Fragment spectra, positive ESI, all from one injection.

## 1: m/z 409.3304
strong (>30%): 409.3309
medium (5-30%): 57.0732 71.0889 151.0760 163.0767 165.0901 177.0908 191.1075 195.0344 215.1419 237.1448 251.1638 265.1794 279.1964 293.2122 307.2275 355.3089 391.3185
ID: Best ion formula, uncertain: C25H45O4+. A better scan would help confirm this. Retention 4.9 min.

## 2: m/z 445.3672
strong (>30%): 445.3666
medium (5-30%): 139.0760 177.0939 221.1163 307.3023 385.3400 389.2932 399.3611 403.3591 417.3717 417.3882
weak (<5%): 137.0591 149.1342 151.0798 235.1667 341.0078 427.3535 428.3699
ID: Losses from the precursor: C2H2O to 403.3591. Assigned ions: 417.3717 C28H49O2+, 403.3591 C27H47O2+, 399.3611 C28H47O+, 139.0760 C8H11O2+. Best ion formula, uncertain: C29H49O3+. Retention 4.9 min.

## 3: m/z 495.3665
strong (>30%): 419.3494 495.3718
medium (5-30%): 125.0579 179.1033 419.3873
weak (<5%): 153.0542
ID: Best ion formula, uncertain: C29H51O6+. This ion alone may not settle the call. Retention 5.0 min.

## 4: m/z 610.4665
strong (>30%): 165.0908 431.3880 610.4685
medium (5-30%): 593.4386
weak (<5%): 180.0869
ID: Fragments: 431.3880 C29H51O2+, 165.0908 C10H13O2+. Tentatively Cc1c(C)c2c(c(C)c1OC1OC(CO)C(O)C(O)C1O)CCC(C)(CCCC(C)CCCC(C)CCCC(C)C)O2 or a related isomer (C35H60O7, [M+NH4]+). Confidence 0.68. Retention 5.0 min.
Chance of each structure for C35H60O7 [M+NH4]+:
Cc1c(C)c2c(c(C)c1OC1OC(CO)C(O)C(O)C1O)CCC(C)(CCCC(C)CCCC(C)CCCC(C)C)O2: 0.68
Cc1c(C)c2c(c(C)c1OC1OC(C(O)CO)C(O)C1O)CCC(C)(CCCC(C)CCCC(C)CCCC(C)C)O2: 0.05
something else: 0.27

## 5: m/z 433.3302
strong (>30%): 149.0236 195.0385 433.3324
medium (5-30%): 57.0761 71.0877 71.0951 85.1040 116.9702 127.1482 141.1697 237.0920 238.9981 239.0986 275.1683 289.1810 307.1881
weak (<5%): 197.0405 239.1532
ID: Fragment formulas: 289.1810 C18H25O3+, 149.0236 C8H5O3+, 127.1482 C9H19+. C27H45O4+; most likely C27H44O4 as [M+H]+. No structure assigned. Retention 5.0 min.

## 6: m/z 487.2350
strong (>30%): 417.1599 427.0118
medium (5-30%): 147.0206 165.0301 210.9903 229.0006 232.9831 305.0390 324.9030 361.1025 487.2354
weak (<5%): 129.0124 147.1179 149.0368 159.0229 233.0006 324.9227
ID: C24H41O6P2+; most likely C24H40O6P2 as [M+H]+. No structure assigned. A better scan would help confirm this. Confidence 0.71. Retention 5.1 min.
Chance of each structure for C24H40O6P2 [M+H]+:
CC(C)(C)COP1OCC2(CO1)COP(Oc1ccc(C(C)(C)C)cc1C(C)(C)C)OC2 (in silico): 0.13
something else: 0.87

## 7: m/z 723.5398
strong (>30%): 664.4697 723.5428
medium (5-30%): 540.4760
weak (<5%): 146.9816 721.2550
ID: Losses from the precursor: C3H9N to 664.4697. Tentatively the lipid SM 34:2;O2 (C39H77N2O6P, [M+Na]+). Confidence 0.55. Retention 5.2 min.

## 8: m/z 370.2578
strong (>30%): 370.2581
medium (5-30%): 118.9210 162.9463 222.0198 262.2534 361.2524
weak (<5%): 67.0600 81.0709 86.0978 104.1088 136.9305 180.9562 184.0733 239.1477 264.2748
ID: Best ion formula, uncertain: C20H36NO5+. This spectrum alone may not be enough to confirm it. Retention 5.3 min.

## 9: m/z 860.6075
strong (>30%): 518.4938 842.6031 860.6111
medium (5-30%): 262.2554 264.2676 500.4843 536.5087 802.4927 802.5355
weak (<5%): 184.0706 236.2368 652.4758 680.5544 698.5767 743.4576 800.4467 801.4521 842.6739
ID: Losses from the precursor: H2O to 842.6031. Assigned ions: 842.6031 C46H84NO12+, 518.4938 C34H64NO2+. Tentatively the lipid Hex2Cer 34:2;O2 (C46H85NO13, [M+H]+). Confidence 0.80. Retention 5.4 min.

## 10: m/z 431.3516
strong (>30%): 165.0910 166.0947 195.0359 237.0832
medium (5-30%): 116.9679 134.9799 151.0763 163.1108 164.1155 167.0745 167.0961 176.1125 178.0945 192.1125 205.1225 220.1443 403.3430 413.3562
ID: The ion is C28H47O3+. A better scan would help confirm this. Retention 5.4 min.

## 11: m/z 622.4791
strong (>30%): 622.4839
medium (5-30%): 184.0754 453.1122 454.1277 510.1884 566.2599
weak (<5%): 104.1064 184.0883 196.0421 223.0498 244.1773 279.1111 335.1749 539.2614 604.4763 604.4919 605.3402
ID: Fragment formulas: 184.0754 C12H10NO+, 104.1064 C5H14NO+. Best ion formula, uncertain: C33H69NO7P+. Retention 5.5 min.

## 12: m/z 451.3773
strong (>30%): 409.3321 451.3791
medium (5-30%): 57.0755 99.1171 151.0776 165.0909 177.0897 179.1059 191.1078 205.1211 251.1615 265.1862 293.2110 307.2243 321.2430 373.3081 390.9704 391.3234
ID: Losses from the precursor: C3H6 to 409.3321. Low-mass fragments fit 99.1171 C7H15+. Retention 5.5 min.

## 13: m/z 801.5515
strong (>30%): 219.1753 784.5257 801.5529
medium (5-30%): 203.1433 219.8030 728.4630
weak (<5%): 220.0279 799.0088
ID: Losses from the precursor: NH3 to 784.5257. Fragments: 784.5257 C48H70N3O6+, 219.1753 C15H23O+. [M+NH4]+ of C48H69N3O6; best candidate, uncertain: Irganox 3114, CC(C)(C)c1cc(Cn2c(=O)n(Cc3cc(C(C)(C)C)c(O)c(C(C)(C)C)c3)c(=O)n(Cc3cc(C(C)(C)C)c(O)c(C(C)(C)C)c3)c2=O)cc(C(C)(C)C)c1O. Likely class: Benzene and substituted derivatives. Confidence 0.65. Retention 5.6 min.
Chance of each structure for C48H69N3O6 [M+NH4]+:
Irganox 3114, CC(C)(C)c1cc(Cn2c(=O)n(Cc3cc(C(C)(C)C)c(O)c(C(C)(C)C)c3)c(=O)n(Cc3cc(C(C)(C)C)c(O)c(C(C)(C)C)c3)c2=O)cc(C(C)(C)C)c1O: 0.65
something else: 0.35

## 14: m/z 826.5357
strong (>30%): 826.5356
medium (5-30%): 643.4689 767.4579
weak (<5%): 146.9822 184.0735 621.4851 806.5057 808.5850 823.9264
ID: Best ion formula, uncertain: C46H78NNaO8P+. This ion alone may not settle the call. Retention 5.6 min.

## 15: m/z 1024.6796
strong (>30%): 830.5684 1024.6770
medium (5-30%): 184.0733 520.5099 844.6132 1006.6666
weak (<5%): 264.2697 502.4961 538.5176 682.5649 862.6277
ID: C52H98NO18+; most likely C52H97NO18 as [M+H]+. No structure assigned. Likely class: Sphingolipids. A better scan would help confirm this. Confidence 0.89. Retention 5.7 min.
Chance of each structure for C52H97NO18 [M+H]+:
CCCCCCCCCCCCCC=CC(O)C(COC1OC(CO)C(OC2OC(CO)C(OC3OC(CO)C(O)C(O)C3O)C(O)C2O)C(O)C1O)NC(=O)CCCCCCCCCCCCCCC: 0.13
CCCCCCCCCCCCCC=CC(O)C(COC1OC(COC2OC(COC3OC(CO)C(O)C(O)C3O)C(O)C(O)C2O)C(O)C(O)C1O)NC(=O)CCCCCCCCCCCCCCC: 0.03
something else: 0.84

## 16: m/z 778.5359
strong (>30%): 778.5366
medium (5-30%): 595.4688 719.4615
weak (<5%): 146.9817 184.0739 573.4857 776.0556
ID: Peaks explained: 719.4615 C39H69NaO8P+, 573.4857 C35H66NaO4+, 146.9817 C2H5NaO4P+. Best ion formula, uncertain: C42H78NNaO8P+. Likely class: Glycerophospholipids. Confidence 0.51. Retention 5.7 min.

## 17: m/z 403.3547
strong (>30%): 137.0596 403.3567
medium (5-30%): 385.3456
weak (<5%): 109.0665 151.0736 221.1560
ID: Losses from the precursor: H2O to 385.3456. Best ion formula, uncertain: C27H47O2+. A better scan would help confirm this. Confidence 0.78. Retention 5.7 min.
Chance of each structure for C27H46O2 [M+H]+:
delta-Tocopherol, Cc1cc(O)cc2c1OC(C)(CCCC(C)CCCC(C)CCCC(C)C)CC2: 0.29
CC1=CC(=O)C=C(CCC(C)CCCC(C)CCCC(C)CCCC(C)C)C1=O (in silico): 0.06
something else: 0.65

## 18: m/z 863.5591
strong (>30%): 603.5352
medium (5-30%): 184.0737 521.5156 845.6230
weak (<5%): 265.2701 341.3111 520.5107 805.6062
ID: Tentatively the lipid PI 36:2 (C45H83O13P, [M+H]+). This ion alone may not settle the call. Confidence 0.54. Retention 6.0 min.

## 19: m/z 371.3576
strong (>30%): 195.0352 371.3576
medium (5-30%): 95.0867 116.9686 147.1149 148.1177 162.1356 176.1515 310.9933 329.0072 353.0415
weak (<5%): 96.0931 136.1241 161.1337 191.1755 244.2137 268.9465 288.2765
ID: Low-mass fragments fit 161.1337 C12H17+. Retention 6.0 min.

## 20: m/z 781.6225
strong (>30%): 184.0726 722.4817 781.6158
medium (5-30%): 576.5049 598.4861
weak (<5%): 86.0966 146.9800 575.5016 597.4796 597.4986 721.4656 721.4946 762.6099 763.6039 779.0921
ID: The ion is C45H86N2O6P+. Retention 6.2 min.

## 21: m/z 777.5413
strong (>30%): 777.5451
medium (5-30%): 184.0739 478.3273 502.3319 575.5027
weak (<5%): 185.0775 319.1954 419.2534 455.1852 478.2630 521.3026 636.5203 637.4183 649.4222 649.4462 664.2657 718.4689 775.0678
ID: Losses from the precursor: C3H9N to 718.4689. Best ion formula, uncertain: C40H78N2O10P+. A better scan would help confirm this. Confidence 0.72. Retention 6.3 min.

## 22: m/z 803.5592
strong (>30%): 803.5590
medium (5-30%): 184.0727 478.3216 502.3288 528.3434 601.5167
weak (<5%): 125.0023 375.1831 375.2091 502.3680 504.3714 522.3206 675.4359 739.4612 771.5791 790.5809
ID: Tentatively the lipid PS 37:2 (C43H80NO10P, [M+H]+). The selected precursor is its M+1 isotope peak. Confidence 0.51. Retention 6.4 min.

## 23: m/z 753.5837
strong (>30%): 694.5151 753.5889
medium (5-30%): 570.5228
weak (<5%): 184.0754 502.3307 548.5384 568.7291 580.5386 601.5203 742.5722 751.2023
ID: Losses from the precursor: C3H9N to 694.5151. Main product ions: 694.5151 C38H74NNaO6P+, 184.0754 C12H10NO+. Probably SM 36:1;O2, C41H83N2O6P, as [M+Na]+. Confidence 0.89. Retention 6.5 min.

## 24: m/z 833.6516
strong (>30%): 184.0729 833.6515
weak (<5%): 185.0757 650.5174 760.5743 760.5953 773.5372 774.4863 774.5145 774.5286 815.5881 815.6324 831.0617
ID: Tentatively the lipid SM 44:6;O2 (C49H89N2O6P, [M+H]+). Confidence 0.58. Retention 6.6 min.

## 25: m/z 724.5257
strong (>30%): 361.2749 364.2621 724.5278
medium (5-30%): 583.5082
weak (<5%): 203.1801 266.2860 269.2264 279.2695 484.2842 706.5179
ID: Losses from the precursor: C2H8NO4P to 583.5082. Peaks explained: 583.5082 C39H67O3+, 484.2842 C25H43NO6P+, 364.2621 C18H39NO4P+, 361.2749 C23H37O3+. Tentatively the lipid PE O-36:5 (C41H74NO7P, [M+H]+). Confidence 0.59. Retention 6.7 min.

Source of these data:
Source: Homo sapiens
Method: QTOF positive mode
Material: plasma
Title: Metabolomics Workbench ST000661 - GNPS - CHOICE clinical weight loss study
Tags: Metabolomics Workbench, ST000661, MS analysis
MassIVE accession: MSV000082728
